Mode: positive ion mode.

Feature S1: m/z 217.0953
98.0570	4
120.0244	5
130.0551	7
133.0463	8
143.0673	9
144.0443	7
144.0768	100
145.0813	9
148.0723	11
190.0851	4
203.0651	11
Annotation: Ion C12H13N2O2+, likely [M+H]+ of C12H12N2O2; structure open. Much of the strong signal is not assigned to this ion. tR 76 s.

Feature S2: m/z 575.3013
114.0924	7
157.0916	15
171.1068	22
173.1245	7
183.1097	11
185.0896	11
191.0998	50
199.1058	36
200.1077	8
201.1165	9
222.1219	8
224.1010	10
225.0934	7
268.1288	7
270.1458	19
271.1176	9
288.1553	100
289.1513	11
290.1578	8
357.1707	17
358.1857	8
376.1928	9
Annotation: The ion at 288.1553 would be the monomer if this is a proton-bound dimer. Fragments with one fitting formula: 114.0924 C6H12NO+. No formula scored well. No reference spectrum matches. tR 142 s.

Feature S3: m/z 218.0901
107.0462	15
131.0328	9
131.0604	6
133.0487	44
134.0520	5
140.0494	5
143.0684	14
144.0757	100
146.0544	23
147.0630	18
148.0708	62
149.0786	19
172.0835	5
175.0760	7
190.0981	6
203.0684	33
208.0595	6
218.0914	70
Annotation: Best ion formula, uncertain: C11H12N3O2+. A better scan would help confirm this. tR 143 s.

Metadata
Source given for the study: animalia
Mass spectrometer: maXis
Preparation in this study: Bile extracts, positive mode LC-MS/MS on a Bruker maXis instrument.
Material: bile
Method: positive mode LC-MS/MS, maXis
Project: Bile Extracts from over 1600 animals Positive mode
